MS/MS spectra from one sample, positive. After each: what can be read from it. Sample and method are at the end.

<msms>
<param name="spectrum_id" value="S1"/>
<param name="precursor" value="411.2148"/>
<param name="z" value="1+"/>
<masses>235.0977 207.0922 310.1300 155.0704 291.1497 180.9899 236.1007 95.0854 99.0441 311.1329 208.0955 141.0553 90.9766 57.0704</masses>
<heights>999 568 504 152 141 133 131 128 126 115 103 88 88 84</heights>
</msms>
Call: Tentative composition C21H27N6O3+. Retention time: 4.2 min.
Peak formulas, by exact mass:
  310.1300: C16H16N5O2+
  291.1497: C19H19N2O+
  235.0977: C14H11N4+
  207.0922: C14H11N2+
  155.0704: C8H11O3+
  141.0553: C7H9O3+
  99.0441: C5H7O2+
  95.0854: C7H11+
  57.0704: C4H9+

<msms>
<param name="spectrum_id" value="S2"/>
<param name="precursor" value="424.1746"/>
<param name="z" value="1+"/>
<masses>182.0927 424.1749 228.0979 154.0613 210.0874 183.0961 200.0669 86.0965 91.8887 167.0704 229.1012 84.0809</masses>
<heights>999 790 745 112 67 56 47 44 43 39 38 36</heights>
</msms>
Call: Candidate ion formulas, none certain: C16H30N3O8S+ (79% of fragment height). Small ions: 154.0613 C6H8N3O2+. Retention time: 2.8 min.

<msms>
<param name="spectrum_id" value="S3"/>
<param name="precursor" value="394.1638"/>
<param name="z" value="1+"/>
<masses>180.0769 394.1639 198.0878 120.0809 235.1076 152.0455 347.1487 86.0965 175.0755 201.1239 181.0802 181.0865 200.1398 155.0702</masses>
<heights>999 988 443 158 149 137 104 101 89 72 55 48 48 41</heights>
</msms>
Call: Candidate ion formulas, none certain: C15H28N3O7S+ (89% of fragment height). Small ions: 152.0455 C6H6N3O2+, 120.0809 C8H10N+, 86.0965 C5H12N+. Possible markers: 120.0809 (phenylalanine immonium). Retention time: 2.8 min.

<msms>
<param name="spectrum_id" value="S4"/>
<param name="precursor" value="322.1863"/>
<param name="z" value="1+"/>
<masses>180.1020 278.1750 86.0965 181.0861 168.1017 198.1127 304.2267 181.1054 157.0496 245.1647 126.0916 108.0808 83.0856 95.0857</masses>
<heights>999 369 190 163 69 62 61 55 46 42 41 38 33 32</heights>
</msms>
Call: Tentative composition C14H28NO7+. This scan alone may not settle the call. Much of the strong signal is not assigned to this ion. Retention time: 3.6 min.

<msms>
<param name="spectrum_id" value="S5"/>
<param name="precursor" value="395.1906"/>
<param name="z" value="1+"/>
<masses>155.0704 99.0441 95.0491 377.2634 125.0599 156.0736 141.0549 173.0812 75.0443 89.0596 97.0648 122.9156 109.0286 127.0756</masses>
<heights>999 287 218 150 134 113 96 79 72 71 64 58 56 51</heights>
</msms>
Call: C17H31O10+; most likely C17H30O10 as [M+H]+. No structure assigned. Retention time: 4.6 min.
Candidates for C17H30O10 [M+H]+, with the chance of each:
  COCC1OC(OC2C3COC(O3)C(OC)C2OC)C(OC)C(OC)C1O (in silico), p=0.10
  COCC1OC(OC2C3COC(O3)C(O)C2OC)C(OC)C(OC)C1OC (in silico), p=0.03
  COCC1OC(OC2C=C(OC)C(O)OC2CO)C(OC)C(OC)C1OC, p=0.03
  COCC1OC(OC2C3COC(O3)C(OC)C2OC)C(O)C(OC)C1OC (in silico), p=0.03
  something else, p=0.81
Peak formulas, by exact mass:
  173.0812: C8H13O4+
  155.0704: C8H11O3+
  141.0549: C7H9O3+
  127.0756: C7H11O2+
  125.0599: C7H9O2+
  109.0286: C6H5O2+
  99.0441: C5H7O2+
  97.0648: C6H9O+
  95.0491: C6H7O+
  89.0596: C4H9O2+
  75.0443: C3H7O2+

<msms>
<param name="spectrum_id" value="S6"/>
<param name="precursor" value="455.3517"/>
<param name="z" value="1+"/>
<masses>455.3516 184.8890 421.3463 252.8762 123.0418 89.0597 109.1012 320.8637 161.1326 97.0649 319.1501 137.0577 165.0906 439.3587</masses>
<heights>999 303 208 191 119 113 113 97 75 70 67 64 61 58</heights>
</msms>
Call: Tentative composition C30H47O3+. Retention time: 6.7 min.

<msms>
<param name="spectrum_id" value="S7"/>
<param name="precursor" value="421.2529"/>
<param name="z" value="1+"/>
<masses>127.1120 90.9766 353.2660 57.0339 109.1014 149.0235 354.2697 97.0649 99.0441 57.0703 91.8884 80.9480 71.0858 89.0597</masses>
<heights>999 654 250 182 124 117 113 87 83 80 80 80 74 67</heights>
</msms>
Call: Small ions: 127.1120 C8H15O+, 109.1014 C8H13+, 99.0441 C5H7O2+, 97.0649 C6H9O+, 89.0597 C4H9O2+, 71.0858 C5H11+, 57.0703 C4H9+, 57.0339 C3H5O+. Retention time: 6.7 min.

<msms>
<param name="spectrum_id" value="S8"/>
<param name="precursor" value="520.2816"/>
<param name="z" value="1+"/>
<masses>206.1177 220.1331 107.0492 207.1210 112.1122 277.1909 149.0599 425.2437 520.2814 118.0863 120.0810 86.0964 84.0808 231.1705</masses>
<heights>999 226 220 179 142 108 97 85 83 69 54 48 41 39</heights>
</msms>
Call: Small ions: 120.0810 C8H10N+, 118.0863 C5H12NO2+, 112.1122 C7H14N+, 107.0492 C7H7O+. Retention time: 2.8 min.

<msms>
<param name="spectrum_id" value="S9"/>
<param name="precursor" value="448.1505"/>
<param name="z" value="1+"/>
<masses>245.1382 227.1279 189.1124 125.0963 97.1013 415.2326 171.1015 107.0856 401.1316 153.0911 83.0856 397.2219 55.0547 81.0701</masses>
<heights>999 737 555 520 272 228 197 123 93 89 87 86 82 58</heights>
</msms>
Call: Small ions: 171.1015 C9H15O3+, 125.0963 C8H13O+, 107.0856 C8H11+, 97.1013 C7H13+, 83.0856 C6H11+, 81.0701 C6H9+, 55.0547 C4H7+. Retention time: 4.0 min.

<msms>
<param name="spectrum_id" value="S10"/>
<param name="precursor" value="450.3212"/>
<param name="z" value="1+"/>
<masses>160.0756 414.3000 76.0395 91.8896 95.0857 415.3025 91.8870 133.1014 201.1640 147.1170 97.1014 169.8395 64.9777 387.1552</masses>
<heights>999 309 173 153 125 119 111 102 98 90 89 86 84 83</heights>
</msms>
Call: [M+H]+ of C26H43NO5; a weak lead is glycodeoxycholic acid, CC(CCC(=O)NCC(=O)O)C1CCC2C3CCC4CC(O)CCC4(C)C3CC(O)C12C or something close to it. Retention time: 4.4 min.
Candidates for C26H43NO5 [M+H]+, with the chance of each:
  glycodeoxycholic acid, CC(CCC(=O)NCC(=O)O)C1CCC2C3CCC4CC(O)CCC4(C)C3CC(O)C12C, p=0.39
  something else, p=0.61
Peak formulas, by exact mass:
  414.3000: C26H40NO3+
  201.1640: C15H21+
  160.0756: C10H10NO+
  147.1170: C11H15+
  133.1014: C10H13+
  97.1014: C7H13+
  95.0857: C7H11+
  76.0395: C2H6NO2+

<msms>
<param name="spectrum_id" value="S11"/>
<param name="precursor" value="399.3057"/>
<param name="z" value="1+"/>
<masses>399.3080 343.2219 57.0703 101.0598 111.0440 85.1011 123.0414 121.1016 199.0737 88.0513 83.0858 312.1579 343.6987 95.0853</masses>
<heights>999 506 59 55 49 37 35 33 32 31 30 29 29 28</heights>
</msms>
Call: Small ions: 121.1016 C9H13+, 111.0440 C6H7O2+, 101.0598 C5H9O2+, 95.0853 C7H11+, 85.1011 C6H13+, 83.0858 C6H11+, 57.0703 C4H9+. Retention time: 6.2 min.
